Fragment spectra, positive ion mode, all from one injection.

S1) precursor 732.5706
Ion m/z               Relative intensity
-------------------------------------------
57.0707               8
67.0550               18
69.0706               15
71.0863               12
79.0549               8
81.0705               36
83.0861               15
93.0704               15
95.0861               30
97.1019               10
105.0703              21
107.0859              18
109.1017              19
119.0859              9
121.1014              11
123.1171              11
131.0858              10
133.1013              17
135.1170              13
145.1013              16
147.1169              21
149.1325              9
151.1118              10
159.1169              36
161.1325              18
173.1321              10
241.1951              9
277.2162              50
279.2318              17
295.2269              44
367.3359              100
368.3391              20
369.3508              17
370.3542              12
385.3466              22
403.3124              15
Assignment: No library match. No formula scored well. Low-mass fragments fit 147.1169 C11H15+, 145.1013 C11H13+, 135.1170 C10H15+, 133.1013 C10H13+, 131.0858 C10H11+, 123.1171 C9H15+, 121.1014 C9H13+, 119.0859 C9H11+, 109.1017 C8H13+, 107.0859 C8H11+, 105.0703 C8H9+, 97.1019 C7H13+, 95.0861 C7H11+, 93.0704 C7H9+, 83.0861 C6H11+, 81.0705 C6H9+, 79.0549 C6H7+, 71.0863 C5H11+, 69.0706 C5H9+, 67.0550 C5H7+, 57.0707 C4H9+. It comes off at 676 s.

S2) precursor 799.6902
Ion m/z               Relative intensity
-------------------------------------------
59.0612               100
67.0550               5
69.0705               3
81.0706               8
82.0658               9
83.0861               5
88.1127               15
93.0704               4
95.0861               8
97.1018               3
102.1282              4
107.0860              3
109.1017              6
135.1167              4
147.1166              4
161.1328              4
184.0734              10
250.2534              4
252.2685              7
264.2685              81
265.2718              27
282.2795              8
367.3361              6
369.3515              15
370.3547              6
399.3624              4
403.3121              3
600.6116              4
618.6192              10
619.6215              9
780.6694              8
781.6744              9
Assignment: Ion formula probably C47H92NO8+. The selected precursor is its M+1 isotope peak. It comes off at 675 s.

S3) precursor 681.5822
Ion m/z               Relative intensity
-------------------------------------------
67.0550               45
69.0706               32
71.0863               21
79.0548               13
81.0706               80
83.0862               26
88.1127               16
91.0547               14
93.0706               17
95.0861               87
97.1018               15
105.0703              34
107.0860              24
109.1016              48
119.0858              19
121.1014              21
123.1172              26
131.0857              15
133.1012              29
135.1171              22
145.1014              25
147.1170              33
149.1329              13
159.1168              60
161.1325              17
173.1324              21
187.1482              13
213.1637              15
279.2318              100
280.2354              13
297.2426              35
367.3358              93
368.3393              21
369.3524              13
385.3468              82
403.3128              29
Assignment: Ion formula probably C41H78NO6+. It comes off at 674 s.

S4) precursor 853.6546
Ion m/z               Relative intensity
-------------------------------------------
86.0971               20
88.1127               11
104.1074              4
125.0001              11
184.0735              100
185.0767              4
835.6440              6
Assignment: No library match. No formula scored well. Low-mass fragments fit 88.1127 C5H14N+, 86.0971 C5H12N+. It comes off at 672 s.

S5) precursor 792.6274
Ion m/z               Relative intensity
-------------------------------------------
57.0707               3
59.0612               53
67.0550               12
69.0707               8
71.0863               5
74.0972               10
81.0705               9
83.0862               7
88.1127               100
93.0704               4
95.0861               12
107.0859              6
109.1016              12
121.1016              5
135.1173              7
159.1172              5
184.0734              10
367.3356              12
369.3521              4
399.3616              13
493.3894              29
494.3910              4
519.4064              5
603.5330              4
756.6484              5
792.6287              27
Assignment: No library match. No formula scored well. Low-mass fragments fit 135.1173 C10H15+, 121.1016 C9H13+, 109.1016 C8H13+, 107.0859 C8H11+, 95.0861 C7H11+, 88.1127 C5H14N+, 83.0862 C6H11+, 81.0705 C6H9+, 74.0972 C4H12N+, 69.0707 C5H9+, 67.0550 C5H7+, 59.0612 C2H7N2+. It comes off at 674 s.

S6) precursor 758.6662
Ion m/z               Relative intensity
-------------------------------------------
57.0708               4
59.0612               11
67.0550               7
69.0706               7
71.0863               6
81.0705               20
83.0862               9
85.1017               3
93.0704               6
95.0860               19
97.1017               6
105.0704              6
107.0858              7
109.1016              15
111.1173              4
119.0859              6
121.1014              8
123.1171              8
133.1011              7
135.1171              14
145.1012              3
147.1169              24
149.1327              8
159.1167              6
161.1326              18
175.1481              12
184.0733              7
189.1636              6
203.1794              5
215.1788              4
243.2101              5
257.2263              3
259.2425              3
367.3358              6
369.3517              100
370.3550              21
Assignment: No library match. No formula scored well. Low-mass fragments fit 149.1327 C11H17+, 147.1169 C11H15+, 135.1171 C10H15+, 123.1171 C9H15+, 121.1014 C9H13+, 119.0859 C9H11+, 109.1016 C8H13+, 107.0858 C8H11+, 105.0704 C8H9+, 97.1017 C7H13+, 95.0860 C7H11+, 93.0704 C7H9+, 83.0862 C6H11+, 81.0705 C6H9+, 71.0863 C5H11+, 69.0706 C5H9+, 67.0550 C5H7+, 59.0612 C2H7N2+. It comes off at 674 s.

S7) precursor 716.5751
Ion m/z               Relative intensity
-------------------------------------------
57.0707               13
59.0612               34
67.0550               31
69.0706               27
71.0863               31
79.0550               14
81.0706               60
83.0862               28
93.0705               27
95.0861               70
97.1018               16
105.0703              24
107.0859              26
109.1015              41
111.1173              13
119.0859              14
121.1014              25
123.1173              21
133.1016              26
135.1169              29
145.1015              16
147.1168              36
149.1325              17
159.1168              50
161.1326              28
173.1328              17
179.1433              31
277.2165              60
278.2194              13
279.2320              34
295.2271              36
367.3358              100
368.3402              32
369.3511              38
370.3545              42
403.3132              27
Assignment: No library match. No formula scored well. Low-mass fragments fit 173.1328 C13H17+, 161.1326 C12H17+, 145.1015 C11H13+, 135.1169 C10H15+, 133.1016 C10H13+, 123.1173 C9H15+, 121.1014 C9H13+, 119.0859 C9H11+, 111.1173 C8H15+, 109.1015 C8H13+, 107.0859 C8H11+, 105.0703 C8H9+, 97.1018 C7H13+, 95.0861 C7H11+, 93.0705 C7H9+, 83.0862 C6H11+, 81.0706 C6H9+, 79.0550 C6H7+, 71.0863 C5H11+, 69.0706 C5H9+, 67.0550 C5H7+, 59.0612 C2H7N2+, 57.0707 C4H9+. It comes off at 673 s.

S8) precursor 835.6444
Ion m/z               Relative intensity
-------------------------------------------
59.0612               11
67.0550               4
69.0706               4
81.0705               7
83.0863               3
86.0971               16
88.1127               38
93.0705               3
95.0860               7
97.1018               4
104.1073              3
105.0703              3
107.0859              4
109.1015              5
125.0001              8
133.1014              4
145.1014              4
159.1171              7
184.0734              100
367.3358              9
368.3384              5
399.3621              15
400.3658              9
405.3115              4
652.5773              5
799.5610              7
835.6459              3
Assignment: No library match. No formula scored well. Low-mass fragments fit 159.1171 C12H15+, 109.1015 C8H13+, 95.0860 C7H11+, 88.1127 C5H14N+, 86.0971 C5H12N+, 81.0705 C6H9+, 59.0612 C2H7N2+. It comes off at 676 s.

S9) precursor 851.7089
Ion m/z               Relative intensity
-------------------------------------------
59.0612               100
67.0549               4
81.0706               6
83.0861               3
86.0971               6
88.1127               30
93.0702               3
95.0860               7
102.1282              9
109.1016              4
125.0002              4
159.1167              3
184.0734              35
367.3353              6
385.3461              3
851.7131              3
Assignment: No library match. No formula scored well. Low-mass fragments fit 102.1282 C6H16N+, 95.0860 C7H11+, 88.1127 C5H14N+, 86.0971 C5H12N+, 81.0706 C6H9+, 59.0612 C2H7N2+. It comes off at 675 s.

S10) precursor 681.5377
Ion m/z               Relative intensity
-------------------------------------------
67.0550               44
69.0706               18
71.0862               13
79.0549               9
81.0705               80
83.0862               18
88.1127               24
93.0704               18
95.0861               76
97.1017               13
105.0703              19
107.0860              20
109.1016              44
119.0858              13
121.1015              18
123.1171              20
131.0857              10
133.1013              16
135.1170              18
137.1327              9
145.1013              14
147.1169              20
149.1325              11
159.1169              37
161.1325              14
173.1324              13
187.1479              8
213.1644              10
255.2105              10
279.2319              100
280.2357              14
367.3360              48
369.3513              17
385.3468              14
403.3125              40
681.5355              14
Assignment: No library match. Candidate ion formulas, none certain: C39H73N2O7+, score 0.12. Low-mass fragments fit 145.1013 C11H13+, 137.1327 C10H17+, 135.1170 C10H15+, 133.1013 C10H13+, 131.0857 C10H11+, 123.1171 C9H15+, 121.1015 C9H13+, 119.0858 C9H11+, 109.1016 C8H13+, 107.0860 C8H11+, 105.0703 C8H9+, 97.1017 C7H13+, 95.0861 C7H11+, 93.0704 C7H9+, 88.1127 C5H14N+, 83.0862 C6H11+, 81.0705 C6H9+, 79.0549 C6H7+, 71.0862 C5H11+, 69.0706 C5H9+, 67.0550 C5H7+. It comes off at 671 s.

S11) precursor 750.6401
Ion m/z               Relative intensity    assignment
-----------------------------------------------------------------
59.0613               17
67.0550               17                    C5H7+
69.0706               12                    C5H9+
71.0863               8                     C5H11+
81.0706               30                    C6H9+
83.0862               11                    C6H11+
85.1020               6                     C6H13+
88.1127               100
93.0704               9                     C7H9+
95.0861               30                    C7H11+
97.1018               10                    C7H13+
105.0704              7                     C8H9+
107.0860              10                    C8H11+
109.1016              17                    C8H13+
111.1173              6                     C8H15+
119.0858              6                     C9H11+
121.1015              8                     C9H13+
123.1173              7                     C9H15+
133.1013              11                    C10H13+
135.1168              8                     C10H15+
137.1329              5                     C10H17+
145.1012              7                     C11H13+
147.1169              15                    C11H15+
149.1330              6                     C11H17+
159.1171              15                    C12H15+
161.1326              10                    C12H17+
173.1323              8                     C13H17+
241.1952              5                     C18H25+
279.2323              24                    C18H31O2+
280.2363              5
311.2552              6
367.3361              34                    C27H43+
368.3400              15
369.3515              25                    C27H45+
370.3545              6
403.3126              7
Assignment: Ion formula probably C49H84NO4+. (p = 0.50). It comes off at 673 s.

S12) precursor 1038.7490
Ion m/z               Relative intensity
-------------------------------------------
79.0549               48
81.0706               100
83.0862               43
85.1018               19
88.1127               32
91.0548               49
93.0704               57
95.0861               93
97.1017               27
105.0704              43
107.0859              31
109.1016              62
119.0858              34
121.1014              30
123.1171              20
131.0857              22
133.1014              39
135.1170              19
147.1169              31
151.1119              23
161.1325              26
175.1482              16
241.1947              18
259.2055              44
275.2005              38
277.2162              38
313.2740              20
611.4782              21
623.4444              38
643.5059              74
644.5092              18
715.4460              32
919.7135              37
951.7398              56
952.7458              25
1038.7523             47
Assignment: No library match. No formula scored well. Low-mass fragments fit 135.1170 C10H15+, 133.1014 C10H13+, 131.0857 C10H11+, 123.1171 C9H15+, 121.1014 C9H13+, 119.0858 C9H11+, 109.1016 C8H13+, 107.0859 C8H11+, 105.0704 C8H9+, 97.1017 C7H13+, 95.0861 C7H11+, 93.0704 C7H9+, 91.0548 C7H7+, 88.1127 C5H14N+, 85.1018 C6H13+, 83.0862 C6H11+, 81.0706 C6H9+, 79.0549 C6H7+. It comes off at 671 s.

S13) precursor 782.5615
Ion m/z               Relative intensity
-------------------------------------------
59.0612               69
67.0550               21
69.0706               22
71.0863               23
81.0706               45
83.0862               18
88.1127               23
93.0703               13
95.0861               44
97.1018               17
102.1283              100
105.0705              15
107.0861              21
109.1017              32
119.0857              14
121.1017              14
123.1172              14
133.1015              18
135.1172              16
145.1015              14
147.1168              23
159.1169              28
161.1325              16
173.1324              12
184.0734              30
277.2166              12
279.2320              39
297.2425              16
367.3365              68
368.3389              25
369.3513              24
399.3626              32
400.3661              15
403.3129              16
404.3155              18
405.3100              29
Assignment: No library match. No formula scored well. Low-mass fragments fit 159.1169 C12H15+, 145.1015 C11H13+, 135.1172 C10H15+, 133.1015 C10H13+, 123.1172 C9H15+, 121.1017 C9H13+, 119.0857 C9H11+, 109.1017 C8H13+, 107.0861 C8H11+, 105.0705 C8H9+, 102.1283 C6H16N+, 97.1018 C7H13+, 95.0861 C7H11+, 93.0703 C7H9+, 88.1127 C5H14N+, 83.0862 C6H11+, 81.0706 C6H9+, 71.0863 C5H11+, 69.0706 C5H9+, 67.0550 C5H7+, 59.0612 C2H7N2+. It comes off at 674 s.

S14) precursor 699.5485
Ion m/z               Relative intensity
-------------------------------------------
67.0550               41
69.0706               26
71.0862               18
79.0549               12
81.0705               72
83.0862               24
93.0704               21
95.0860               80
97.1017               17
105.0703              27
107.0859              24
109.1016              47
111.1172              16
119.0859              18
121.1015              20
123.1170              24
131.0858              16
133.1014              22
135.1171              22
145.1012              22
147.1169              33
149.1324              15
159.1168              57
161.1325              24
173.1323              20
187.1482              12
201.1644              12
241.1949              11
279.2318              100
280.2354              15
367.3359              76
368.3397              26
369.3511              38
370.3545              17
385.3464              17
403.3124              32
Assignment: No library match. Candidate ion formulas, none certain: C39H75N2O8+, score 0.11. Low-mass fragments fit 135.1171 C10H15+, 133.1014 C10H13+, 131.0858 C10H11+, 123.1170 C9H15+, 121.1015 C9H13+, 119.0859 C9H11+, 111.1172 C8H15+, 109.1016 C8H13+, 107.0859 C8H11+, 105.0703 C8H9+, 97.1017 C7H13+, 95.0860 C7H11+, 93.0704 C7H9+, 83.0862 C6H11+, 81.0705 C6H9+, 79.0549 C6H7+, 71.0862 C5H11+, 69.0706 C5H9+, 67.0550 C5H7+. It comes off at 671 s.

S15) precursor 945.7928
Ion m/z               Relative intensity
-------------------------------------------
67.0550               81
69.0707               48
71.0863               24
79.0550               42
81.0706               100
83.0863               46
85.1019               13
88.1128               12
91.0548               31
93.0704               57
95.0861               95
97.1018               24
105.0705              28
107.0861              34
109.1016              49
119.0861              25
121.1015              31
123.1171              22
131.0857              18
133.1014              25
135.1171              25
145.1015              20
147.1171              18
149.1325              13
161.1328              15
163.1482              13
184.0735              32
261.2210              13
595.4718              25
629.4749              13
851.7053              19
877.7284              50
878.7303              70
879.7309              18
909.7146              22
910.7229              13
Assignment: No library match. No formula scored well. Low-mass fragments fit 161.1328 C12H17+, 147.1171 C11H15+, 145.1015 C11H13+, 135.1171 C10H15+, 133.1014 C10H13+, 131.0857 C10H11+, 123.1171 C9H15+, 121.1015 C9H13+, 119.0861 C9H11+, 109.1016 C8H13+, 107.0861 C8H11+, 105.0705 C8H9+, 97.1018 C7H13+, 95.0861 C7H11+, 93.0704 C7H9+, 91.0548 C7H7+, 88.1128 C5H14N+, 85.1019 C6H13+, 83.0863 C6H11+, 81.0706 C6H9+, 79.0550 C6H7+, 71.0863 C5H11+, 69.0707 C5H9+, 67.0550 C5H7+. It comes off at 672 s.

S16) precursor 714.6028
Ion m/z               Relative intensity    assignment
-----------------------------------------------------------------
57.0708               5                     C4H9+
59.0612               19
67.0550               12                    C5H7+
69.0706               14                    C5H9+
71.0863               9                     C5H11+
79.0550               7                     C6H7+
81.0705               29                    C6H9+
83.0862               14                    C6H11+
91.0548               6                     C7H7+
93.0704               13                    C7H9+
95.0861               33                    C7H11+
97.1017               9                     C7H13+
105.0704              12                    C8H9+
107.0859              14                    C8H11+
109.1016              24                    C8H13+
111.1172              6                     C8H15+
119.0858              12                    C9H11+
121.1015              13                    C9H13+
123.1171              11                    C9H15+
133.1015              13                    C10H13+
135.1171              25                    C10H15+
147.1169              39                    C11H15+
149.1328              13                    C11H17+
159.1167              9                     C12H15+
161.1325              29                    C12H17+
175.1483              13                    C13H19+
189.1643              7                     C14H21+
201.1634              6                     C15H21+
203.1795              6                     C15H23+
215.1793              7                     C16H23+
243.2110              7                     C18H27+
277.2165              15                    C18H29O2+
295.2269              10                    C18H31O3+
367.3357              22                    C27H43+
369.3516              100                   C27H45+
370.3549              21
Assignment: Ion formula probably C45H80NO5+. A better scan would help confirm this. (p = 0.70). It comes off at 675 s.

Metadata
Sample origin: Homo sapiens
Material: plasma
Extract: chloroform/methanol (2:1)
Study: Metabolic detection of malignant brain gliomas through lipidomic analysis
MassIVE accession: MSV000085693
